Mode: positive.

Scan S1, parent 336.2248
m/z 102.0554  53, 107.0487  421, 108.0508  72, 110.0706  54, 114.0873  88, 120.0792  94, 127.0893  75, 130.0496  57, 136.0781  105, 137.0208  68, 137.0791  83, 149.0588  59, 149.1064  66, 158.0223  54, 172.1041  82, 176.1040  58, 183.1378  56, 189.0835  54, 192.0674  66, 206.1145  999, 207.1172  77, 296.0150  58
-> Low-mass fragments fit 130.0496 C5H8NO3+, 102.0554 C4H8NO2+. tR 171 s.

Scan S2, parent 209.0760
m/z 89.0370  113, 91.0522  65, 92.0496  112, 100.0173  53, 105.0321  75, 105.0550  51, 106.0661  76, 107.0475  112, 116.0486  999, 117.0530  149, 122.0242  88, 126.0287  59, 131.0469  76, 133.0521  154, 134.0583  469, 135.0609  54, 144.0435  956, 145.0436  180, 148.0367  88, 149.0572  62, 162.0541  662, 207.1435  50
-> Low-mass fragments fit 105.0550 C4H9O3+, 92.0496 C6H6N+. tR 168 s.

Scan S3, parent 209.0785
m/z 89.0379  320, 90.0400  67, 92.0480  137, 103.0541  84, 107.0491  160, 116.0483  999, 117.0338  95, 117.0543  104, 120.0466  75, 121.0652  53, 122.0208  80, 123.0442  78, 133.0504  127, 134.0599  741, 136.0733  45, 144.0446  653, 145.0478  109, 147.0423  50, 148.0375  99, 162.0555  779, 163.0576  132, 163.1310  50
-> Best ion formula, uncertain: C11H13O4+. The call may need more than this one scan. Much of the strong signal is not assigned to this ion. tR 169 s.

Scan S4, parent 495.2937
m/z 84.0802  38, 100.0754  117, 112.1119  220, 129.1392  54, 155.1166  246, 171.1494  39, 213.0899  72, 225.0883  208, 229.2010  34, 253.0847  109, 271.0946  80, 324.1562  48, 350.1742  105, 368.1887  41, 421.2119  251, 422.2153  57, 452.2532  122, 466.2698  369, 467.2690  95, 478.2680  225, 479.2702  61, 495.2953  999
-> Ion C28H39N4O4+, likely [M+H]+ of C28H38N4O4; structure open. tR 192 s.
Chance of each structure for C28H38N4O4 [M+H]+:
  O=C1CC2NCCCNCCCCN(CCCN1)C(=O)CCc1ccc(O)c(c1)Oc1ccc2cc1 (in silico): 17%
  none of these: 83%
Peak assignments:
  495.2953 precursor
  478.2680 C28H36N3O4+ loss of NH3
  466.2698 C27H36N3O4+ loss of CH3N
  452.2532 C26H34N3O4+ loss of C2H5N
  421.2119 C25H29N2O4+ loss of C3H10N2
  368.1887 C25H24N2O+•
  350.1742 C22H24NO3+
  253.0847 C16H13O3+
  229.2010 C11H25N4O+
  213.0899 C14H13O2+
  171.1494 C9H19N2O+
  155.1166 C8H15N2O+
  112.1119 C7H14N+
  100.0754 C5H10NO+
  84.0802 C5H10N+

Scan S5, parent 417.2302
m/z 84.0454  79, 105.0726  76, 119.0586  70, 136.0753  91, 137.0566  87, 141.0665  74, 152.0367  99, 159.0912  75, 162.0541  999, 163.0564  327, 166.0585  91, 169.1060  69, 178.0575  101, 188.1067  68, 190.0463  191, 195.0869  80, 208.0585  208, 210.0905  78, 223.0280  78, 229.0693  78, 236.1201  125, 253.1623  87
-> Unassigned. tR 179 s.

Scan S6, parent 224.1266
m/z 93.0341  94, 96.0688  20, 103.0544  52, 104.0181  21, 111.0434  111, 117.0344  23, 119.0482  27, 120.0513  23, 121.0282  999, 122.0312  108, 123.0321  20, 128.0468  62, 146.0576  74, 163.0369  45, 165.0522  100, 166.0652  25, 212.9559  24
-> Best ion formula, uncertain: C12H18NO3+. The call may need more than this one scan. tR 71 s.
Chance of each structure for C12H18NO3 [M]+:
  4-Hydroxybenzoylcholine, C[N+](C)(C)CCOC(=O)c1ccc(O)cc1: 19%
  none of these: 81%
Peak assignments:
  121.0282 C7H5O2+
  111.0434 C6H7O2+
  103.0544 C8H7+

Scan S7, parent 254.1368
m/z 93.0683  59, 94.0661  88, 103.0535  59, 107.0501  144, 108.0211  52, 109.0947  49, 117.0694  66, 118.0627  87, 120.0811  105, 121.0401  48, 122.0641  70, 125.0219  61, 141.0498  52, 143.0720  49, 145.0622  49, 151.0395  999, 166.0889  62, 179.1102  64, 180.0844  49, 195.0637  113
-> Neutral losses: C3H9N to 195.0637. Low-mass fragments fit 117.0694 C9H9+, 103.0535 C8H7+. tR 159 s.

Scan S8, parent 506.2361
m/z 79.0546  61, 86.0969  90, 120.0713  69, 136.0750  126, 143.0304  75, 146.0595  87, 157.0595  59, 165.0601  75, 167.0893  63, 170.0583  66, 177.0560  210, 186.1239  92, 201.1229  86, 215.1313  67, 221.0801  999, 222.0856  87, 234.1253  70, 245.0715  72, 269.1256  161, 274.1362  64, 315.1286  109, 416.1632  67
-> Low-mass fragments fit 157.0595 C6H9N2O3+, 86.0969 C5H12N+, 79.0546 C6H7+. tR 197 s.

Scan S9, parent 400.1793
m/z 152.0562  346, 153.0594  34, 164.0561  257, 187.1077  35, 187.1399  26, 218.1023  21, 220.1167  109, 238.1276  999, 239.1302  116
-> Best ion formula, uncertain: C16H26N5O7+. tR 169 s.
Peak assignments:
  164.0561 C6H6N5O+
  152.0562 C5H6N5O+

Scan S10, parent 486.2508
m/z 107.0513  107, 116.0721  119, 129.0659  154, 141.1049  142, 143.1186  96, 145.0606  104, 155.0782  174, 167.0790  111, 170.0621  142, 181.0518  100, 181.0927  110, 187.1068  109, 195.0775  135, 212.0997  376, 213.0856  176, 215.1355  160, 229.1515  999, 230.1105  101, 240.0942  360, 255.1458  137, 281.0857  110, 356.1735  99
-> Not annotated. tR 176 s.

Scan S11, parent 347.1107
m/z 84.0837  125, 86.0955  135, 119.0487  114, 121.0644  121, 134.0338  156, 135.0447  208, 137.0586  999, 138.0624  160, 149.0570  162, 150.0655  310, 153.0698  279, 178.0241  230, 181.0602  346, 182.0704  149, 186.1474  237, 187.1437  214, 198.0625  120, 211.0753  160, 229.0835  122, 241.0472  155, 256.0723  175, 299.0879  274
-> Low-mass fragments fit 86.0955 C5H12N+. tR 201 s.

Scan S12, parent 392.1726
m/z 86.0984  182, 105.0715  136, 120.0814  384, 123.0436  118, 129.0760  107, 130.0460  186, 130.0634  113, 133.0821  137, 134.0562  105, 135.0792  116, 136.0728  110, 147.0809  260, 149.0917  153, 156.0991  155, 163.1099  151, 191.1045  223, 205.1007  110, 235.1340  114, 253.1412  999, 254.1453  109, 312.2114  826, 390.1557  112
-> No confident match or formula. tR 180 s.

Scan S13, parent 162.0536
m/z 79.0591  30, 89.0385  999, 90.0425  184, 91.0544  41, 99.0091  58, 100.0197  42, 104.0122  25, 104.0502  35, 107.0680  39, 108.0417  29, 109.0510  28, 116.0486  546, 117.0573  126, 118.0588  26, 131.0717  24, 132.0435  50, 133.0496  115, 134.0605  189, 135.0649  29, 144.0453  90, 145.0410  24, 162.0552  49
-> Ion C9H8NO2+, likely [M+H]+ of C9H7NO2; structure open. A better scan would help confirm this. tR 177 s.
Peak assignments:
  162.0552 precursor
  132.0435 C8H6NO+ loss of CH2O
  117.0573 C8H7N+•
  116.0486 C8H6N+ loss of CH2O2
  91.0544 C7H7+ loss of C2HNO2
  89.0385 C7H5+ loss of C2H3NO2

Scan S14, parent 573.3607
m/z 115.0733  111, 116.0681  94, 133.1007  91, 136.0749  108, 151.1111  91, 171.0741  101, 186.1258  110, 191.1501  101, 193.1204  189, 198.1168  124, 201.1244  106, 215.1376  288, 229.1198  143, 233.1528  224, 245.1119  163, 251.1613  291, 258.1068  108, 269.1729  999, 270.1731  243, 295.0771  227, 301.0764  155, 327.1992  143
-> Low-mass fragments fit 133.1007 C10H13+. tR 189 s.

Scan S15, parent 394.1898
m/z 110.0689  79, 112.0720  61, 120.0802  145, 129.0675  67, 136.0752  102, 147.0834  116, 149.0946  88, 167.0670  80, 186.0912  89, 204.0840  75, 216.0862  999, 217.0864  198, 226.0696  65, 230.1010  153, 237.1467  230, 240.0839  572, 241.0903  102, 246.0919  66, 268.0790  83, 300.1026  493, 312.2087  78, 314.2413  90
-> Low-mass fragments fit 120.0802 C8H10N+. tR 187 s.

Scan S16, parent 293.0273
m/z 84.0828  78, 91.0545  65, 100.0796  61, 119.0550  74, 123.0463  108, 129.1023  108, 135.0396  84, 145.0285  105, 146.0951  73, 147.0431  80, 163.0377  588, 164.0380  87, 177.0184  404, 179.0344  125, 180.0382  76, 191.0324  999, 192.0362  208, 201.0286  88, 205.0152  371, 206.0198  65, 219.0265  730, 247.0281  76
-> Neutral losses: C2H2O3 to 219.0265. Low-mass fragments fit 91.0545 C7H7+. tR 185 s.

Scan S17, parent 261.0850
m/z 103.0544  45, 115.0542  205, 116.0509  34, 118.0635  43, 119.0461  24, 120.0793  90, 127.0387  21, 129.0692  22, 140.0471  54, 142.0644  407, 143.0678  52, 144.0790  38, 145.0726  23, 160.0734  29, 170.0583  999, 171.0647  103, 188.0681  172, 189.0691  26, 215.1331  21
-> [M+H]+ of C13H12N2O4; best candidate, uncertain: O=C(O)C1Cc2c([nH]c3ccccc23)C(C(=O)O)N1. tR 174 s.
Chance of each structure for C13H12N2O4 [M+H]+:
  O=C(O)C1Cc2c([nH]c3ccccc23)C(C(=O)O)N1: 57%
  none of these: 43%
Peak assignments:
  170.0583 C11H8NO+ loss of C2H5NO3
  142.0644 C10H8N+
  120.0793 C8H10N+
  118.0635 C8H8N+
  115.0542 C9H7+
  103.0544 C8H7+

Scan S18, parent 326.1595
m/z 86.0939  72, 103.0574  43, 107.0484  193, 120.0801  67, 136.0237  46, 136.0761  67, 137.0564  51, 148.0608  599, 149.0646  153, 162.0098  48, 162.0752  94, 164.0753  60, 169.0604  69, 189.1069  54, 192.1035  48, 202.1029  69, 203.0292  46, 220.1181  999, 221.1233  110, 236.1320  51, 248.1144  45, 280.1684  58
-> Best ion formula, uncertain: C17H20N5O2+. tR 176 s.
Peak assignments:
  248.1144 C11H14N5O2+ loss of C6H6
  220.1181 C10H14N5O+
  148.0608 C6H6N5+
  136.0761 C8H10NO+
  120.0801 C8H10N+
  107.0484 C7H7O+

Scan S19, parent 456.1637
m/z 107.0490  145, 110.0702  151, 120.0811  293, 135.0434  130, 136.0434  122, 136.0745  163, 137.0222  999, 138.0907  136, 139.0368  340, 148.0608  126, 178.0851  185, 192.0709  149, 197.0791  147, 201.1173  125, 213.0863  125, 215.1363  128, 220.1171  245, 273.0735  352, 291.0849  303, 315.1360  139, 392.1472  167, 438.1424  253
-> Neutral losses: CH2O2 + H2O to 392.1472. Low-mass fragments fit 120.0811 C8H10N+, 110.0702 C5H8N3+, 107.0490 C7H7O+. tR 202 s.

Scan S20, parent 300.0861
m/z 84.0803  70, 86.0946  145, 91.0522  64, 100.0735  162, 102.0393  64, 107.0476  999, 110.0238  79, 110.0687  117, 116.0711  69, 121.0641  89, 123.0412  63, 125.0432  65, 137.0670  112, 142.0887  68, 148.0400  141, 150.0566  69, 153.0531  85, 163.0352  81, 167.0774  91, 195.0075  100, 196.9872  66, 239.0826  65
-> Low-mass fragments fit 110.0238 C5H4NO2+, 84.0803 C5H10N+. tR 106 s.

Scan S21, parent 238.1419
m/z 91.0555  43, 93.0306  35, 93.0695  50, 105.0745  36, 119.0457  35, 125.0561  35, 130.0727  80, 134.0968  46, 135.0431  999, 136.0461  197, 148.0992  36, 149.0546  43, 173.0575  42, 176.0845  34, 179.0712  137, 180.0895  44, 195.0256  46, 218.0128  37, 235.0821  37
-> Best ion formula, uncertain: C13H20NO3+. The call may need more than this one scan. tR 197 s.
Peak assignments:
  135.0431 C8H7O2+
  134.0968 C9H12N+
  93.0695 C7H9+

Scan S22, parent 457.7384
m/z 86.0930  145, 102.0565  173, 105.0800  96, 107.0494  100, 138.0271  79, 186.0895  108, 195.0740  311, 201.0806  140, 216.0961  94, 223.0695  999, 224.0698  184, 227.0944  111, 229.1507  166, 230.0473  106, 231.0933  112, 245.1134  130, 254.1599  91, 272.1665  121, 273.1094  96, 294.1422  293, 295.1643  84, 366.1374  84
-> Low-mass fragments fit 107.0494 C7H7O+. tR 168 s.

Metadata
Listed for the study as a whole: Homo sapiens, Bacteria
Mass spectrometer: Orbitrap Fusion
Preparation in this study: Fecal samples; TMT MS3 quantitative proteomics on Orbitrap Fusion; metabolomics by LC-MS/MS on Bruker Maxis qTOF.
Study: UC Severity Multiomics MSV000082094
